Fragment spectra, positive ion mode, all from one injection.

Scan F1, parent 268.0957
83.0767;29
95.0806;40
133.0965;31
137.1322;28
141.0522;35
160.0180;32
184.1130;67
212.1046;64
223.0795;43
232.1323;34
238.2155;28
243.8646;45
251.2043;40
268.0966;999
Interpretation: Tentative composition C16H14NO3+. A better scan would help confirm this. It comes off at 3.7 min.

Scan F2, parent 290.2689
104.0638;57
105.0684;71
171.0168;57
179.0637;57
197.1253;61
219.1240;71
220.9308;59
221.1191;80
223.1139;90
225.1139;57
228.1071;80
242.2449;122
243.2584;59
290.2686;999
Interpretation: Tentative composition C16H36NO3+. A better scan would help confirm this. It comes off at 3.8 min.

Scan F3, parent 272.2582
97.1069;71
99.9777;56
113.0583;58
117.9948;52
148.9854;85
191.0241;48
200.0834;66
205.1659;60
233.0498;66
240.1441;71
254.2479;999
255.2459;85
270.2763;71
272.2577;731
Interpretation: Losses from the precursor: H2O to 254.2479. Assigned ions: 254.2479 C16H32NO+, 113.0583 C6H9O2+. Tentative composition C16H34NO2+. Estimated probability 0.89. It comes off at 3.8 min.

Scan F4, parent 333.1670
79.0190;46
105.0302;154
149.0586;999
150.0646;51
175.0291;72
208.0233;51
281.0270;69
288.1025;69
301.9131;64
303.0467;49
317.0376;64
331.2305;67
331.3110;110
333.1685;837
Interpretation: Tentative composition C17H26NaO5+. Another ion of the same compound would help confirm this. Estimated probability 0.72. It comes off at 3.8 min.

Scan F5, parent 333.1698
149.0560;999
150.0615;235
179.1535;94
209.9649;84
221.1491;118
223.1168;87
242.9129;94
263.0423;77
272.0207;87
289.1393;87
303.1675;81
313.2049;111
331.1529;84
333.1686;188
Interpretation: Tentative composition C17H26NaO5+. Another ion of the same compound would help confirm this. Estimated probability 0.66. It comes off at 3.9 min.

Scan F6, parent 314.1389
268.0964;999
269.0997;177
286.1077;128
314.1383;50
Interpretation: Losses from the precursor: C2H4 to 286.1077, C2H6O to 268.0964. Assigned ions: 286.1077 C16H16NO4+, 268.0964 C16H14NO3+. Likely Coumarin 314, CCOC(=O)c1cc2cc3c4c(c2oc1=O)CCCN4CCC3 (C18H19NO4, [M+H]+). Likely class: Coumarins and derivatives. Estimated probability 0.89. It comes off at 4.0 min.
Candidates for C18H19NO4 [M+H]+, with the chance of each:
  0.89 Coumarin 314, CCOC(=O)c1cc2cc3c4c(c2oc1=O)CCCN4CCC3
  0.11 not listed

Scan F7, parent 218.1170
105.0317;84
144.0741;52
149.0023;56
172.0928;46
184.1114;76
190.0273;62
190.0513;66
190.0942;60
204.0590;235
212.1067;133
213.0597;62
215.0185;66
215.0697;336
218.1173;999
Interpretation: Tentative composition C13H16NO2+. This spectrum alone may not be enough to confirm it. It comes off at 4.0 min.

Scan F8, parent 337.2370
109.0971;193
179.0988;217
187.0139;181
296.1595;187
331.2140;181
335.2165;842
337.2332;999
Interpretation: Tentative composition C20H33O4+. A better scan would help confirm this. It comes off at 4.0 min.

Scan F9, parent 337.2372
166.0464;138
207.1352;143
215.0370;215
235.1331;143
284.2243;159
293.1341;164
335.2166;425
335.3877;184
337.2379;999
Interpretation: Tentative composition C20H33O4+. A better scan would help confirm this. It comes off at 4.1 min.

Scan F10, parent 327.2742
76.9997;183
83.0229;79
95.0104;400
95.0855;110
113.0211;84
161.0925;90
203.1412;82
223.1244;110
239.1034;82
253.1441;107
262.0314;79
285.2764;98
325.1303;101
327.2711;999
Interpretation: Fragments with one fitting formula: 95.0855 C7H11+, 83.0229 C3H3N2O+. It comes off at 4.4 min.

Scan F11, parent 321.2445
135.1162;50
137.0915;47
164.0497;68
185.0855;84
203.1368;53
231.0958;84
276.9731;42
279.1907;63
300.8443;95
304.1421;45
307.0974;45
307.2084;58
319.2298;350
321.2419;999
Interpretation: Tentative composition C20H33O3+. A better scan would help confirm this. It comes off at 4.5 min.

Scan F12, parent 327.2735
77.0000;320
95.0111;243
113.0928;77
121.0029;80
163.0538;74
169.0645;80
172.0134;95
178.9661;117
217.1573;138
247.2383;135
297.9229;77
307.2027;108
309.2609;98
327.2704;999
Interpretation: Losses from the precursor: H2O to 309.2609. It comes off at 4.5 min.

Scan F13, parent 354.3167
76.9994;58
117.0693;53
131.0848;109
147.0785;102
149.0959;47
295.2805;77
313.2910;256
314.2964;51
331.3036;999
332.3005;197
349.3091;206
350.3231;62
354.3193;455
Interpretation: Tentative composition C23H41NNa+. Another ion of the same compound would help confirm this. Some main peaks are unassigned, so the spectrum may be mixed. It comes off at 4.5 min.

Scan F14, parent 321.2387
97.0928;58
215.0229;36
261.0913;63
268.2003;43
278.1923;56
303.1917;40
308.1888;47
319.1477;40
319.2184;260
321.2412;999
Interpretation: Tentative composition C20H33O3+. A better scan would help confirm this. It comes off at 4.6 min.

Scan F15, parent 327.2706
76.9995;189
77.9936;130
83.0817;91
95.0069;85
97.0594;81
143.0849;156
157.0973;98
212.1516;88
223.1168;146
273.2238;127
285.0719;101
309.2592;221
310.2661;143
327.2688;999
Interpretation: Losses from the precursor: H2O to 309.2592. It comes off at 4.6 min.

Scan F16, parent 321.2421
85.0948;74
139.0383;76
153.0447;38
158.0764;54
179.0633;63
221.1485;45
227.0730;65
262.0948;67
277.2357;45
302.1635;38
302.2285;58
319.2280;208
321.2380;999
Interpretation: Tentative composition C20H33O3+. It comes off at 4.6 min.

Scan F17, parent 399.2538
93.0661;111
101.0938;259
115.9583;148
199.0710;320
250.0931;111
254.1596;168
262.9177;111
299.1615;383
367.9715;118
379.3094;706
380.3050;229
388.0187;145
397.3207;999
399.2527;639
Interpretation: Tentative composition C18H40O7P+. A better scan would help confirm this. Some main peaks are unassigned, so the spectrum may be mixed. It comes off at 4.6 min.

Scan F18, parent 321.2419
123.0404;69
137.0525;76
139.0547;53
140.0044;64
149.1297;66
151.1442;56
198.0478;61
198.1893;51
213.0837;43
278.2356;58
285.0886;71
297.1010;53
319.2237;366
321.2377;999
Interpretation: Tentative composition C20H33O3+. A better scan would help confirm this. It comes off at 4.7 min.

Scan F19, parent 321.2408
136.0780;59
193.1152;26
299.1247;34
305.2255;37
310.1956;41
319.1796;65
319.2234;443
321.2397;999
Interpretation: The ion is C20H33O3+. A better scan would help confirm this. It comes off at 4.7 min.

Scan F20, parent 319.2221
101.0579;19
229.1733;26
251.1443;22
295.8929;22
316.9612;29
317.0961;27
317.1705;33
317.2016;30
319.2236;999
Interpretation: The ion is C18H32NaO3+. Another ion of the same compound would help confirm this. It comes off at 4.8 min.

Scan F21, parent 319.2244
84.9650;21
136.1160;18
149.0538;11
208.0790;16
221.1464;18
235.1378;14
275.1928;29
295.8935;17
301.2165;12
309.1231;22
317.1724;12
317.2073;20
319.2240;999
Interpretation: The ion is C18H32NaO3+. Another ion of the same compound would help confirm this. It comes off at 4.8 min.

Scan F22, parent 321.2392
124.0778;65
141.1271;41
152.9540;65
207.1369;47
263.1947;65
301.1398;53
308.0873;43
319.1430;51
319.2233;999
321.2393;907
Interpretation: Tentative composition C20H33O3+. A better scan would help confirm this. It comes off at 4.8 min.

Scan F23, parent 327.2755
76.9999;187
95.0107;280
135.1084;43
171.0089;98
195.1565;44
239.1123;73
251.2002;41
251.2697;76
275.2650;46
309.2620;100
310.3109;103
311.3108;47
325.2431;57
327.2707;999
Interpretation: Losses from the precursor: H2O to 309.2620. It comes off at 4.8 min.

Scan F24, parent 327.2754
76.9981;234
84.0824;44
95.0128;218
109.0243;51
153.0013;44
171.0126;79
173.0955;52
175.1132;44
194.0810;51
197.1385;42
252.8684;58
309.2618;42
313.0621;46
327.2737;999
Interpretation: Losses from the precursor: H2O to 309.2618. Fragments with one fitting formula: 95.0128 C5H3O2+. It comes off at 4.9 min.

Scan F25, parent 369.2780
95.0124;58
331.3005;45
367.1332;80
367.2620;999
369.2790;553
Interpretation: Tentative formulas, best first: C25H37O2+ (47% of fragment height). It comes off at 5.0 min.

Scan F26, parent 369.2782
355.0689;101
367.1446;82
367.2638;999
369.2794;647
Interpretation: Tentative formulas, best first: C25H37O2+ (34% of fragment height). It comes off at 5.0 min.

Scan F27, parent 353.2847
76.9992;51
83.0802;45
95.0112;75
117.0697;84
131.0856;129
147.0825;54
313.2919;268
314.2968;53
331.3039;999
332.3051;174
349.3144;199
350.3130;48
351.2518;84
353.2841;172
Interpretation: Fragments with one fitting formula: 131.0856 C10H11+, 117.0697 C9H9+. It comes off at 5.0 min.

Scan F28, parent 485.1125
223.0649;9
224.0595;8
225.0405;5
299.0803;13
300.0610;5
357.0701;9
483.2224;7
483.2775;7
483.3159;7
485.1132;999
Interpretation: Tentative composition C23H21F3N2NaO3S+. Another ion of the same compound would help confirm this. Estimated probability 0.80. It comes off at 5.1 min.

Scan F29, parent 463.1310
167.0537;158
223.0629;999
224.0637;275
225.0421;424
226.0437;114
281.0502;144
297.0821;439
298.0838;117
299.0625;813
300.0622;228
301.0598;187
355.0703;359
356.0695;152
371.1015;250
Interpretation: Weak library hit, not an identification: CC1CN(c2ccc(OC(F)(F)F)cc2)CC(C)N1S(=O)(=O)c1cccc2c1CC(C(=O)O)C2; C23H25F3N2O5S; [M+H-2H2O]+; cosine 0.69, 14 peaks. It comes off at 5.1 min.

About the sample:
Sample origin: Homo sapiens
Mass spectrometer: maXis
Study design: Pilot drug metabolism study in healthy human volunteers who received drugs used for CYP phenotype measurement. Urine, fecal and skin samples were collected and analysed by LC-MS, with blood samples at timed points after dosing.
Run type: standard
Dataset: DrugMetabolism
Tags: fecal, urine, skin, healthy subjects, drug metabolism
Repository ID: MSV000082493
